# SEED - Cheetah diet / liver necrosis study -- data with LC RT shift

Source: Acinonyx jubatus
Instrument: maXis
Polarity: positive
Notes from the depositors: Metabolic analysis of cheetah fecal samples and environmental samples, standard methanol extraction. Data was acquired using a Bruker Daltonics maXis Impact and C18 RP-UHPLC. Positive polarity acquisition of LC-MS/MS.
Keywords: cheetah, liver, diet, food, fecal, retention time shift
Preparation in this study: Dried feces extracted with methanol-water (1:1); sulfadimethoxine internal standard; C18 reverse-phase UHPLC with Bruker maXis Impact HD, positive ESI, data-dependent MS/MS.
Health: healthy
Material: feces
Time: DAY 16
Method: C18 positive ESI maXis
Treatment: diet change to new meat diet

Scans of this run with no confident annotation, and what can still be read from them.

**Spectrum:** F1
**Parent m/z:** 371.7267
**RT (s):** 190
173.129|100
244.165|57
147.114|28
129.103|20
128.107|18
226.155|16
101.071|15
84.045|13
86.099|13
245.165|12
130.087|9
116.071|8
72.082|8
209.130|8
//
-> By mass alone: 130.087 C6H12NO2+, 129.103 C6H13N2O+, 128.107 C7H14NO+, 116.071 C5H10NO2+, 101.071 C4H9N2O+. Formula: undetermined. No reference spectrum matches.

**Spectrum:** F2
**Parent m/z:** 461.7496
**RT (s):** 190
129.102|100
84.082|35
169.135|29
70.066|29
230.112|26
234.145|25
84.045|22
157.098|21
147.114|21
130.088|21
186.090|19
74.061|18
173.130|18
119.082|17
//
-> By mass alone: 157.098 C7H13N2O2+, 119.082 C4H11N2O2+, 84.045 C4H6NO+, 70.066 C4H8N+. Formula: undetermined. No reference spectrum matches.

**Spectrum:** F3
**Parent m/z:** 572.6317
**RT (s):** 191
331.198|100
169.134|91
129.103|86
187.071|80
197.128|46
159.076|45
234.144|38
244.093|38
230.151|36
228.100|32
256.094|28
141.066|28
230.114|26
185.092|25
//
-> By mass alone: 169.134 C9H17N2O+, 141.066 C6H9N2O2+, 129.103 C6H13N2O+. Formula: undetermined. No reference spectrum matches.

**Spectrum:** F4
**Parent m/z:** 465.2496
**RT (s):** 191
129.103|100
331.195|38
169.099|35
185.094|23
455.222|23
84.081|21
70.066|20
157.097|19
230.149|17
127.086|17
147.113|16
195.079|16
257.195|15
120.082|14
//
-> By mass alone: 157.097 C7H13N2O2+, 129.103 C6H13N2O+, 84.081 C5H10N+. Formula: undetermined. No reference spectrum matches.

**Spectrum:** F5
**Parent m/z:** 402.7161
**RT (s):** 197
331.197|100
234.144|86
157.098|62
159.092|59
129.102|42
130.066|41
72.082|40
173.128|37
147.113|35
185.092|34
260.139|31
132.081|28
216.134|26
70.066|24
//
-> By mass alone: 159.092 C10H11N2+, 157.098 C7H13N2O2+, 132.081 C9H10N+, 130.066 C9H8N+, 129.102 C6H13N2O+. Formula: undetermined. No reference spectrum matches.

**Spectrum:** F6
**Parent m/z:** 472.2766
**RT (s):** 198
187.108|100 "C8H15N2O3+"
159.113|41 "C7H15N2O2+"
188.110|14
70.067|12
86.097|9 "C5H12N+"
116.071|8 "C5H10NO2+"
129.102|8 "C6H13N2O+"
240.138|7
72.082|6
195.078|6 "C9H11N2O3+"
183.113|5 "C9H15N2O2+"
143.119|5 "C7H15N2O+"
201.122|5
84.082|5 "C5H10N+"
//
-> Ion formula probably C21H38N5O7+.

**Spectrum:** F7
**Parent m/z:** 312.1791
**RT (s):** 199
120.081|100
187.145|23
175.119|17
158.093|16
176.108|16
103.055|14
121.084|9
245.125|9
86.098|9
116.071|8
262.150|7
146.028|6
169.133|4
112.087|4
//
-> By mass alone: 120.081 C8H10N+, 116.071 C5H10NO2+, 103.055 C8H7+. Formula: undetermined. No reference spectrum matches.

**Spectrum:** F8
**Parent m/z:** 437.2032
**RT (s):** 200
195.077|100 "C9H11N2O3+"
223.071|85 "C10H11N2O4+"
116.071|14 "C5H10NO2+"
196.080|14
156.078|10 "C6H10N3O2+"
224.073|10
70.066|9 "C4H8N+"
110.071|9 "C5H8N3+"
294.145|8 "C14H20N3O4+"
136.076|7 "C8H10NO+"
120.081|6 "C8H10N+"
86.096|6 "C5H12N+"
199.108|5 "C9H15N2O3+"
129.103|4 "C6H13N2O+"
//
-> Ion formula probably C20H29N4O7+.

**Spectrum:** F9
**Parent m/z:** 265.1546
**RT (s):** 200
120.081|100 "C8H10N+"
116.071|21 "C5H10NO2+"
121.084|15
70.068|12
103.055|12 "C8H7+"
84.081|10 "C5H10N+"
110.070|8
106.067|8
169.134|6 "C9H17N2O+ (loss of C5H4O2)"
122.092|5
86.096|5 "C5H12N+"
129.101|5
85.086|5
132.076|5
//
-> [M+H]+ of C14H20N2O3; best candidate, uncertain: 2-(5-aminopentanoylamino)-3-phenylpropanoic acid, NCCCCC(=O)NC(Cc1ccccc1)C(=O)O. Class: Carboxylic acids and derivatives. A better scan would help confirm this.
Candidates for C14H20N2O3 [M+H]+, with the chance of each: 2-(5-aminopentanoylamino)-3-phenylpropanoic acid, NCCCCC(=O)NC(Cc1ccccc1)C(=O)O, p=69% | not listed, p=31%

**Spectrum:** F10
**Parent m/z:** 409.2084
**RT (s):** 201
200.140|100 "C9H18N3O2+"
155.118|60 "C8H15N2O+"
183.113|43 "C9H15N2O2+"
141.103|39 "C7H13N2O+"
86.098|32 "C5H12N+"
136.076|28 "C8H10NO+"
182.081|19 "C9H12NO3+"
165.055|17 "C9H9O3+"
138.092|14 "C8H12NO+"
201.143|14
166.086|8 "C9H12NO2+"
156.121|8
228.134|5
98.024|5 "C4H4NO2+"
//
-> [M+H]+ of C19H28N4O6; a weak lead is Asn-Leu-Tyr, CC(C)CC(NC(=O)C(N)CC(N)=O)C(=O)NC(Cc1ccc(O)cc1)C(=O)O or something close to it. Class: Polypeptides.
Candidates for C19H28N4O6 [M+H]+, with the chance of each: Asn-Leu-Tyr, CC(C)CC(NC(=O)C(N)CC(N)=O)C(=O)NC(Cc1ccc(O)cc1)C(=O)O, p=42% | Asn-Ile-Tyr, CCC(C)C(NC(=O)C(N)CC(N)=O)C(=O)NC(Cc1ccc(O)cc1)C(=O)O, p=10% | not listed, p=48%

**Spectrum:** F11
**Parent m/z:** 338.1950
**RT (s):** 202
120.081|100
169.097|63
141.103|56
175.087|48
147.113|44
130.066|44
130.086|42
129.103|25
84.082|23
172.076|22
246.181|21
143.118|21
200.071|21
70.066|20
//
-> By mass alone: 147.113 C6H15N2O2+, 143.118 C7H15N2O+, 141.103 C7H13N2O+, 130.086 C6H12NO2+, 130.066 C9H8N+, 129.103 C6H13N2O+, 120.081 C8H10N+. Formula: undetermined. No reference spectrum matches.

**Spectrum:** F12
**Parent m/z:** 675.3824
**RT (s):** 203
675.381|100 "precursor"
414.274|90
169.098|62 "C8H13N2O2+"
262.118|26 "C11H14N6O2+•"
268.164|26
259.102|25
246.180|25
234.127|23 "C14H18O3+•"
359.171|22
384.151|21
415.275|19
240.171|18 "C12H22N3O2+"
141.103|18 "C7H13N2O+"
514.261|16
//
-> C32H51N8O8+; most likely C32H50N8O8 as [M+H]+. No structure assigned. Class: Carboxylic acids and derivatives.
Candidates for C32H50N8O8 [M+H]+, with the chance of each: CC(NC(=O)C1CCCN1C(=O)C(Cc1ccccc1)NC(=O)C(N)CC(N)=O)C(=O)NC(C(=O)NC(CCCCN)C(=O)O)C(C)C (in silico), p=22% | not listed, p=78%

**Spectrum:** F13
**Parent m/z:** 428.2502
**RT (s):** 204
129.103|100 "C6H13N2O+"
157.098|60 "C7H13N2O2+"
214.119|50 "C9H16N3O3+"
116.071|20 "C5H10NO2+"
285.193|14 "C13H25N4O3+"
86.097|12 "C5H12N+"
72.082|11
215.125|8
171.115|7
213.122|7
267.182|7 "C13H23N4O2+"
183.151|7
143.117|6
158.096|5 "C11H12N+"
//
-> [M+H]+ of C19H33N5O6; a weak lead is CC(C)C(NC(=O)CN)C(=O)NCC(=O)NC(C(=O)N1CCCC1C(=O)O)C(C)C or something close to it. Class: Polypeptides.
Candidates for C19H33N5O6 [M+H]+, with the chance of each: CC(C)C(NC(=O)CN)C(=O)NCC(=O)NC(C(=O)N1CCCC1C(=O)O)C(C)C, p=59% | not listed, p=41%

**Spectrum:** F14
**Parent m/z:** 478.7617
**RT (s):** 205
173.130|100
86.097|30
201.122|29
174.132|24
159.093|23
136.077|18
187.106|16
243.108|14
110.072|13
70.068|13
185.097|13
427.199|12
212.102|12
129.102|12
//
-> By mass alone: 173.130 C8H17N2O2+, 159.093 C10H11N2+, 136.077 C8H10NO+, 129.102 C6H13N2O+, 110.072 C5H8N3+, 86.097 C5H12N+. Formula: undetermined. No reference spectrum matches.

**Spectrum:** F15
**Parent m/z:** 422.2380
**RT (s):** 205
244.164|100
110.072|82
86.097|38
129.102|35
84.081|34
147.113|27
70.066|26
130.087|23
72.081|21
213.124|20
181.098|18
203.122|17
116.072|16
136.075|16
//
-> By mass alone: 130.087 C6H12NO2+, 110.072 C5H8N3+, 86.097 C5H12N+, 84.081 C5H10N+, 72.081 C4H10N+, 70.066 C4H8N+. Formula: undetermined. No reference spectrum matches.

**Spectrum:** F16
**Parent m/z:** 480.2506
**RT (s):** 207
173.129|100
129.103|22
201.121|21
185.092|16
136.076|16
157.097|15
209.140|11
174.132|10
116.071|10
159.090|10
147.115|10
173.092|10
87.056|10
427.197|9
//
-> By mass alone: 173.129 C8H17N2O2+, 173.092 C7H13N2O3+, 157.097 C7H13N2O2+, 136.076 C8H10NO+, 129.103 C6H13N2O+, 116.071 C5H10NO2+. Formula: undetermined. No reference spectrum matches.

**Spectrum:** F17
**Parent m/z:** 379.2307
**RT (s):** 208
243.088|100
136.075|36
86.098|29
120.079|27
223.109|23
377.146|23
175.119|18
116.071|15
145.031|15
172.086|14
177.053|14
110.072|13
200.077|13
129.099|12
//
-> By mass alone: 116.071 C5H10NO2+, 110.072 C5H8N3+. Formula: undetermined. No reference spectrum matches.

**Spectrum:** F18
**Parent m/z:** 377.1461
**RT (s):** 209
243.087|100 "C11H15O6+"
377.146|26 "precursor"
120.081|21 "C8H10N+"
244.092|15
216.074|11 "C8H12N2O5+•"
244.164|11
359.137|10 "C17H19N4O5+ (loss of H2O)"
198.062|8
129.102|8
86.097|8 "C5H12N+"
116.071|8 "C5H10NO2+"
172.087|7 "C10H10N3+"
84.082|7
70.064|6
//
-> Likely Riboflavin, Cc1cc2nc3c(=O)[nH]c(=O)nc-3n(CC(O)C(O)C(O)CO)c2cc1C (C17H20N4O6, [M+H]+). Class: Pteridines and derivatives.
Candidates for C17H20N4O6 [M+H]+, with the chance of each: Riboflavin, Cc1cc2nc3c(=O)[nH]c(=O)nc-3n(CC(O)C(O)C(O)CO)c2cc1C, p=87% | not listed, p=13%

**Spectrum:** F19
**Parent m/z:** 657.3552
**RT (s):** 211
345.178|100
171.078|47 "C7H11N2O3+"
270.143|35
129.103|31 "C6H13N2O+"
214.117|26 "C7H14N6O2+•"
285.194|25
157.099|25
175.109|22 "C7H15N2O3+"
346.181|19
173.091|14
242.153|12
313.191|12 "C19H25N2O2+"
657.353|11 "precursor"
147.078|9 "C5H11N2O3+"
//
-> Ion formula probably C28H49N8O10+.

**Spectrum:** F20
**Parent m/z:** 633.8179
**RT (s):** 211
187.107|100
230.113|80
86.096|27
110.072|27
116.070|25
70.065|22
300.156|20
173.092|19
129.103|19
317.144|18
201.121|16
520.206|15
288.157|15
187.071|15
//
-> By mass alone: 129.103 C6H13N2O+, 116.070 C5H10NO2+, 110.072 C5H8N3+. Formula: undetermined. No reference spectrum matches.

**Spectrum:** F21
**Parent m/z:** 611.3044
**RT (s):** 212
136.077|100 "C8H10NO+"
223.110|64
143.081|56 "C6H11N2O2+"
295.165|52 "C13H21N5O3+•"
173.092|38 "C7H13N2O3+"
299.134|37 "C11H23O9+"
442.228|36
212.102|28
270.145|28 "C10H18N6O3+•"
281.123|27 "C11H21O8+"
230.115|26 "C9H16N3O4+"
320.124|25 "C15H18N3O5+"
339.202|22 "C15H31O8+"
327.169|21
//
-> Ion formula probably C27H43N6O10+. Class: Polypeptides.

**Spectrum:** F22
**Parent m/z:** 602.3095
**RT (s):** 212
159.092|100 "C10H11N2+"
272.176|74 "C16H22N3O+"
255.148|41
175.118|41
170.061|37
217.120|28 "C9H17N2O4+"
200.143|24
227.153|23
132.081|21 "C9H10N+"
86.098|18
300.170|17
285.153|17 "C15H25O3S+"
262.152|16 "C15H22N2S+•"
273.118|16 "C9H21O9+"
//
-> Ion formula probably C28H48N3O9S+. This spectrum alone may not be enough to confirm it.

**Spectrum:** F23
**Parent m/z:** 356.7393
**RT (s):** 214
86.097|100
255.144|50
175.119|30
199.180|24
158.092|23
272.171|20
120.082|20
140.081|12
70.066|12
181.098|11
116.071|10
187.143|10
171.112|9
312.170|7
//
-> By mass alone: 120.082 C8H10N+, 116.071 C5H10NO2+. Formula: undetermined. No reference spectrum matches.

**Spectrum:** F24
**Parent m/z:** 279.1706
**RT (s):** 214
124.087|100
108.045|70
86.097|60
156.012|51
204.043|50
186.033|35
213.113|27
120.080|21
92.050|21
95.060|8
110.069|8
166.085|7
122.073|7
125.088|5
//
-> Ion formula probably C15H23N2O3+.

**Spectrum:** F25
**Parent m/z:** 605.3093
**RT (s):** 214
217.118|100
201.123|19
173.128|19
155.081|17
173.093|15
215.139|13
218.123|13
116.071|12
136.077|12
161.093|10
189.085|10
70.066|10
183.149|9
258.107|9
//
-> By mass alone: 173.093 C7H13N2O3+, 136.077 C8H10NO+, 116.071 C5H10NO2+, 70.066 C4H8N+. Formula: undetermined. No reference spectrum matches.

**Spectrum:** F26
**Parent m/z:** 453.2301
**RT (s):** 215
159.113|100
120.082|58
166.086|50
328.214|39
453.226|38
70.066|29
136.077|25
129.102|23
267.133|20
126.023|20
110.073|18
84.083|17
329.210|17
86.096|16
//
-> By mass alone: 159.113 C7H15N2O2+, 129.102 C6H13N2O+. Formula: undetermined. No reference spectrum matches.

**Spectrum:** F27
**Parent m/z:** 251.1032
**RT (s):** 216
146.061|100 "C9H8NO+"
120.044|33 "C7H6NO+"
174.055|29 "C10H8NO2+ (loss of C2H7NO2)"
177.021|14
136.078|12
192.065|12
94.066|12 "C6H8N+"
132.046|11
104.051|10
159.010|9
118.064|7
175.058|6
133.051|6
158.050|4
//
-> C12H15N2O4+; most likely C12H14N2O4 as [M+H]+. No structure assigned. A better scan would help confirm this.
Candidates for C12H14N2O4 [M+H]+, with the chance of each: 2-acetamido-4-(2-aminophenyl)-4-oxobutanoic acid, CC(=O)NC(CC(=O)c1ccccc1N)C(=O)O, p=8% | 4-(2-acetamidophenyl)-2-amino-4-oxobutanoic acid, CC(=O)Nc1ccccc1C(=O)CC(N)C(=O)O, p=4% | not listed, p=88%

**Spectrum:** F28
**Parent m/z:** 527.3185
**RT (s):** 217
214.118|100 "C7H14N6O2+•"
129.102|98 "C6H13N2O+"
157.098|54 "C7H13N2O2+"
285.194|52 "C13H25N4O3+"
86.098|43
116.070|40
313.186|34
215.138|28
268.165|21 "C11H20N6O2+•"
459.258|21 "C19H35N6O7+ (loss of C5H8)"
136.074|20
155.080|19 "C5H9N5O+•"
120.082|18 "C8H10N+"
384.263|18
//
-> C24H43N6O7+; most likely C24H42N6O7 as [M+H]+. No structure assigned.
Candidates for C24H42N6O7 [M+H]+, with the chance of each: CC(C)C(NC(=O)CN)C(=O)NCC(=O)NC(C(=O)NC(C(=O)N1CCCC1C(=O)O)C(C)C)C(C)C (in silico), p=15% | not listed, p=85%

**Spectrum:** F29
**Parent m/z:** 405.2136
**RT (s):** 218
188.071|100 "C11H10NO2+"
205.097|35 "C11H13N2O2+"
146.060|23 "C9H8NO+"
173.129|22 "C8H17N2O2+"
306.144|17
128.108|14 "C7H14NO+"
159.092|14 "C10H11N2+"
72.082|11
189.076|10
86.098|7
120.081|6 "C8H10N+"
132.080|5 "C9H10N+"
144.081|5 "C10H10N+"
129.102|5 "C6H13N2O+"
//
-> [M+H]+ of C20H28N4O5; probably CC(C)C(N)C(=O)NC(C(=O)NC(Cc1c[nH]c2ccccc12)C(=O)O)C(C)O or a near isomer. Class: Polypeptides.
Candidates for C20H28N4O5 [M+H]+, with the chance of each: CC(C)C(N)C(=O)NC(C(=O)NC(Cc1c[nH]c2ccccc12)C(=O)O)C(C)O, p=73% | not listed, p=27%
